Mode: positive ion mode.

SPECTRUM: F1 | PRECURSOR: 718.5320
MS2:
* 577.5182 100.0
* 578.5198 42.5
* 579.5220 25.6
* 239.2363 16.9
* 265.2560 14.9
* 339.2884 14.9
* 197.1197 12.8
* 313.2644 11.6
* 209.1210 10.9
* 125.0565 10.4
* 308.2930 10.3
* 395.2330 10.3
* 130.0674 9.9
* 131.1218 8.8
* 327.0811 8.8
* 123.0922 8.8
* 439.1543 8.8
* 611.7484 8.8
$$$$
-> C39H77NO8P+; most likely C39H76NO8P as [M+H]+. No structure assigned. Confidence 0.75. RT 626 s.
Peak formulas, by exact mass: 239.2363: C16H31O+ | 308.2930: C20H38NO+ | 339.2884: C21H39O3+ | 577.5182: C37H69O4+

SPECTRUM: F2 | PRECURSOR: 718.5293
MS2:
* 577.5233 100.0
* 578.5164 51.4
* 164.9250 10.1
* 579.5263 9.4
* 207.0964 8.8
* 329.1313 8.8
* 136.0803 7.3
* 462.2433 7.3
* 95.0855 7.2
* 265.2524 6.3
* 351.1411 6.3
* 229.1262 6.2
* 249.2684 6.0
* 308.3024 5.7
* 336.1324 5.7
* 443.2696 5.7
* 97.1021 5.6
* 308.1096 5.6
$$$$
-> Best ion formula, uncertain: C39H77NO8P+. This scan alone may not settle the call. Confidence 0.73. RT 628 s.
Peak formulas, by exact mass: 95.0855: C7H11+ | 97.1021: C7H13+ | 265.2524: C18H33O+ | 577.5233: C37H69O4+ | 578.5164: C36H68NO4+

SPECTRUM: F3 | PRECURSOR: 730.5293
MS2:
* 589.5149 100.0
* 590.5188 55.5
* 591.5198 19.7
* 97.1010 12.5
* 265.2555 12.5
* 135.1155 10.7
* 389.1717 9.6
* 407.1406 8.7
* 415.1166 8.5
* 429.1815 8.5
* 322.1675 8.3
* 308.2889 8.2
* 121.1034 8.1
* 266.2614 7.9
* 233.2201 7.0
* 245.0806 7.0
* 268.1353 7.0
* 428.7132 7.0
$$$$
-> Best ion formula, uncertain: C40H77NO8P+. Likely class: Glycerophospholipids. This scan alone may not settle the call. Confidence 0.89. RT 630 s.
Peak formulas, by exact mass: 97.1010: C7H13+ | 135.1155: C10H15+ | 265.2555: C18H33O+ | 268.1353: C17H18NO2+ | 322.1675: C17H24NO5+

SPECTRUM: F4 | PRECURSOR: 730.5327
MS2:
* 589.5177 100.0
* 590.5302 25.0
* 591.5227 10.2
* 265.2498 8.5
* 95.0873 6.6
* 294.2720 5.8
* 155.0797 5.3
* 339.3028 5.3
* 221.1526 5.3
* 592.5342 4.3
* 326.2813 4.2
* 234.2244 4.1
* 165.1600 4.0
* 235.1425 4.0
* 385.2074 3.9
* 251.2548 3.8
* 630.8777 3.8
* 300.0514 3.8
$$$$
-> Best ion formula, uncertain: C40H77NO8P+. RT 631 s.
Peak formulas, by exact mass: 95.0873: C7H11+ | 221.1526: C14H21O2+ | 234.2244: C16H28N+ | 265.2498: C18H33O+ | 339.3028: C25H39+ | 589.5177: C38H69O4+

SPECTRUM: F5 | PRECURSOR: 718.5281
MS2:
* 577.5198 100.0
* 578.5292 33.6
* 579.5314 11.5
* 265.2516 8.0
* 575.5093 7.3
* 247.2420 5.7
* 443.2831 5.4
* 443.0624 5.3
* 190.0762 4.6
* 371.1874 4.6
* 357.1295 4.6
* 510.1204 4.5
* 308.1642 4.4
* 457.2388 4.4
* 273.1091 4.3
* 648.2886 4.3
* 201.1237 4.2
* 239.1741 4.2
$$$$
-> Formula candidates: C42H72NO8+, score 0.27. RT 633 s.

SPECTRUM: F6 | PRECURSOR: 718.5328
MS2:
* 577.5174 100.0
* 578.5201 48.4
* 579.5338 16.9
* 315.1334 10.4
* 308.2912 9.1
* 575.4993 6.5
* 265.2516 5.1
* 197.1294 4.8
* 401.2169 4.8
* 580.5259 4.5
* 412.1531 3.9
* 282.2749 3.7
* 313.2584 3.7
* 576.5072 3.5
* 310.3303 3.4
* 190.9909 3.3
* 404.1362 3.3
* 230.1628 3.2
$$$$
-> Best ion formula, uncertain: C39H77NO8P+. Likely class: Glycerophospholipids. Confidence 0.82. RT 647 s.
Peak formulas, by exact mass: 197.1294: C8H22O3P+ | 265.2516: C18H33O+ | 308.2912: C20H38NO+ | 577.5174: C37H69O4+ | 579.5338: C37H71O4+

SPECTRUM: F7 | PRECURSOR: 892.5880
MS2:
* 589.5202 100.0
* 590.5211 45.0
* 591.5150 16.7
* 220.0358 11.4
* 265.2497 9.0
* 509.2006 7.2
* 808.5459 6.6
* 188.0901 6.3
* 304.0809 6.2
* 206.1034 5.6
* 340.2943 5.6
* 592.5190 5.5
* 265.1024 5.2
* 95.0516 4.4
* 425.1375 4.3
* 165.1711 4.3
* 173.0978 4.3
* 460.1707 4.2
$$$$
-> A weak lead: PI 37:3, C46H83O13P, [M+NH4]+. Confidence 0.58. RT 667 s.
Peak formulas, by exact mass: 173.0978: C12H13O+ | 188.0901: C8H14NO4+ | 206.1034: C8H16NO5+ | 220.0358: C7H11NO5P+ | 265.1024: C21H13+ | 265.2497: C18H33O+ | 589.5202: C38H69O4+ | 808.5459: C45H79NO9P+ (loss of CH8O4)

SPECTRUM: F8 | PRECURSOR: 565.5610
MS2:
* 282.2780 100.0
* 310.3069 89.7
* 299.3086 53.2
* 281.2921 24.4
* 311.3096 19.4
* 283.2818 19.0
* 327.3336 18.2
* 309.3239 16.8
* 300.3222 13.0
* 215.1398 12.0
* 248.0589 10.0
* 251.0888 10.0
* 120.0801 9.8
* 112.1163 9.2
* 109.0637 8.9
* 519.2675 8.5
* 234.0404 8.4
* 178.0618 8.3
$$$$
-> [M+H]+ of C36H72N2O2; a weak lead is N-[2-(hexadecanoylamino)ethyl]octadecanamide, CCCCCCCCCCCCCCCCCC(=O)NCCNC(=O)CCCCCCCCCCCCCCC or something close to it. This scan alone may not settle the call. Confidence 0.68. RT 692 s.
Chance of each structure for C36H72N2O2 [M+H]+: N-[2-(hexadecanoylamino)ethyl]octadecanamide, CCCCCCCCCCCCCCCCCC(=O)NCCNC(=O)CCCCCCCCCCCCCCC 68% | none of these 32%
Peak formulas, by exact mass: 109.0637: C7H9O+ | 120.0801: C8H10N+ | 281.2921: C18H37N2+ | 282.2780: C18H36NO+ | 299.3086: C18H39N2O+ | 309.3239: C20H41N2+ | 310.3069: C20H40NO+ | 327.3336: C20H43N2O+

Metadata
Source given for the study: Colostethus panamansis
MS platform: maXis
Sample metadata: extract: ethyl acetate; setting: ventral skin; medium: R2A broth
Dataset: 3D molecular cartography of the Panamanian rocket frog Colostethus panamansis (Dendrobatidae)
Accession: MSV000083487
